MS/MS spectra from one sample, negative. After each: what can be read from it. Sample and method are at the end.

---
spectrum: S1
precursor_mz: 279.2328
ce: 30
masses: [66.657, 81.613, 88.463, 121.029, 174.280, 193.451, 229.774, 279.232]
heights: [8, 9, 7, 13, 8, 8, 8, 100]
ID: Ion formula probably C18H31O2-. This ion alone may not settle the call. Elutes at 1191 s.

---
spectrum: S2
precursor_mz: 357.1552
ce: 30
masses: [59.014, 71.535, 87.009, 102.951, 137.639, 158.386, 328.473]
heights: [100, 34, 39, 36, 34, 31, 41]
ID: Ion formula probably C17H25O8-. Much of the strong signal is not assigned to this ion. The spectrum may be mixed. Elutes at 1192 s.

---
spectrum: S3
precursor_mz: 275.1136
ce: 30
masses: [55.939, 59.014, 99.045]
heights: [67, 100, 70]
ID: Ion formula probably C12H19O7-. Confidence 0.85. The spectrum may be mixed. Elutes at 1191 s.
Fragment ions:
- 99.045 C5H7O2- (loss of C7H12O5)
- 59.014 C2H3O2-

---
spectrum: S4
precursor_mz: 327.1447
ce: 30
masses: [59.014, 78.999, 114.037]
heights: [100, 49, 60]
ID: Composition C16H23O7-; not identified further. A better scan would help confirm this. The spectrum may be mixed. Elutes at 1190 s.

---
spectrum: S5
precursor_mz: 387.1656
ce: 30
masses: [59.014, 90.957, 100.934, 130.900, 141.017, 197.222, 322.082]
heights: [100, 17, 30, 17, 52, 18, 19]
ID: Ion formula probably C18H27O9-. A better scan would help confirm this. Much of the strong signal is not assigned to this ion. The spectrum may be mixed. Elutes at 1190 s.

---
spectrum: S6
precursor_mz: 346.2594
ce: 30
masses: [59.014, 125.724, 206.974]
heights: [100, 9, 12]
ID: Composition C18H36NO5-; not identified further. A better scan would help confirm this. Confidence 0.95. Elutes at 1190 s.
Fragment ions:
- 59.014 C2H3O2-

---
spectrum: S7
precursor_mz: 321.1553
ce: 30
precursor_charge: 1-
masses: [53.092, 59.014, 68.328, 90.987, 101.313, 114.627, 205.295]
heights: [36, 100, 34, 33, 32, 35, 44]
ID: Ion formula probably C14H25O8-. A better scan would help confirm this. Much of the strong signal is not assigned to this ion. Elutes at 1192 s.

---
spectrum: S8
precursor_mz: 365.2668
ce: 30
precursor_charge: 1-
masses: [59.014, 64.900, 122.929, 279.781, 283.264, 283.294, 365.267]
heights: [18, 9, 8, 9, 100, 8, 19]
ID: Ranked ion formulas (unconfirmed): C20H36F3O2- 0.13. Elutes at 1191 s.

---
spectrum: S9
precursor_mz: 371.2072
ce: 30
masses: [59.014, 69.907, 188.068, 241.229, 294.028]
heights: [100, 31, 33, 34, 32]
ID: Ion formula probably C19H31O7-. The spectrum may be mixed. Elutes at 1191 s.

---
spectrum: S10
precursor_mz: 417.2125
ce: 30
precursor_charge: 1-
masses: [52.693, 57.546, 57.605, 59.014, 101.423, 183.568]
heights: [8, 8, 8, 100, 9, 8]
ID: Ion formula probably C20H33O9-. A better scan would help confirm this. Confidence 0.87. The spectrum may be mixed. Elutes at 1191 s.
Fragment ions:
- 59.014 C2H3O2-

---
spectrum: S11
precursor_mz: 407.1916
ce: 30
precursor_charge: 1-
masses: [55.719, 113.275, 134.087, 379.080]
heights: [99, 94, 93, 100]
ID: Ion formula probably C18H31O10-. A better scan would help confirm this. Much of the strong signal is not assigned to this ion. Elutes at 1192 s.

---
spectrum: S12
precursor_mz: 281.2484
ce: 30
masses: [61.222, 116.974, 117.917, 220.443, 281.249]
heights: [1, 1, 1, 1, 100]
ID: Composition C18H33O2-; not identified further. This ion alone may not settle the call. Elutes at 1191 s.

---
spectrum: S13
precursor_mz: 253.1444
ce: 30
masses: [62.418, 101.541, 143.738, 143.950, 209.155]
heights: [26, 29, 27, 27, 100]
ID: Composition C14H21O4-; not identified further. A better scan would help confirm this. The spectrum may be mixed. Elutes at 1191 s.

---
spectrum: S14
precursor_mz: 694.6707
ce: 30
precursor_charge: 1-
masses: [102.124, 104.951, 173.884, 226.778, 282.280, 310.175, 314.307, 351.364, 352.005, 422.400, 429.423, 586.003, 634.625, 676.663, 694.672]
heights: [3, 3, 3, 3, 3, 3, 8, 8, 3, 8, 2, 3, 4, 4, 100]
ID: Ion formula probably C44H88NO4-. Confidence 0.65. Elutes at 1189 s.
Fragment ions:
- 694.672 C44H88NO4- precursor
- 676.663 C44H86NO3- (loss of H2O)
- 422.400 C27H52NO2-
- 351.364 C24H47O-
- 314.307 C19H40NO2-
- 282.280 C18H36NO-

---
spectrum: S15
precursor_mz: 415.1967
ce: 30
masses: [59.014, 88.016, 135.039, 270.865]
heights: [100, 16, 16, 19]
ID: Composition C20H31O9-; not identified further. A better scan would help confirm this. Confidence 0.94. The spectrum may be mixed. Elutes at 1191 s.
Fragment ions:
- 59.014 C2H3O2-

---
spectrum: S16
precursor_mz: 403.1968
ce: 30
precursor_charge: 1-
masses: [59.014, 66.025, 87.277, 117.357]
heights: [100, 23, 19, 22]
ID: Composition C19H31O9-; not identified further. A better scan would help confirm this. Confidence 0.96. The spectrum may be mixed. Elutes at 1190 s.
Fragment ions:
- 59.014 C2H3O2-

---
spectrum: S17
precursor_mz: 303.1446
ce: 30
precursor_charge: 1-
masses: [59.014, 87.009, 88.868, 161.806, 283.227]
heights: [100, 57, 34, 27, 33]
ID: Ion formula probably C14H23O7-. Confidence 0.88. The spectrum may be mixed. Elutes at 1191 s.
Fragment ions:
- 87.009 C3H3O3-
- 59.014 C2H3O2-

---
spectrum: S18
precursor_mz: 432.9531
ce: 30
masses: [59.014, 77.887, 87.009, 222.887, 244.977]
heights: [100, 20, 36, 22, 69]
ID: Reads as inorganic or metal-containing ion. A better scan would help confirm this. Confidence 0.78. The spectrum may be mixed. Elutes at 1190 s.

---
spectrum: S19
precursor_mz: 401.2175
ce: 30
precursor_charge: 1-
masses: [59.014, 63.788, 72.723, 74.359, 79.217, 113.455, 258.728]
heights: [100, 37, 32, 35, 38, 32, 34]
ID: Composition C20H33O8-; not identified further. A better scan would help confirm this. Much of the strong signal is not assigned to this ion. The spectrum may be mixed. Elutes at 1191 s.

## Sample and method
Organism: Caenorhabditis elegans
Instrument: Thermo Orbitrap ID-X Tribrid
Sample metadata: method: negative mode lipidomics, C18; medium: NGM plates with OP50, 51 mM NaCl; genotype: wild type; material: whole worms (day 1 adults); time: day 1 adult; chromatography: Reversed phase; Thermo Accucore Vanquish C18+ UHPLC (100 x 2.1mm, 1.5um)
Dataset: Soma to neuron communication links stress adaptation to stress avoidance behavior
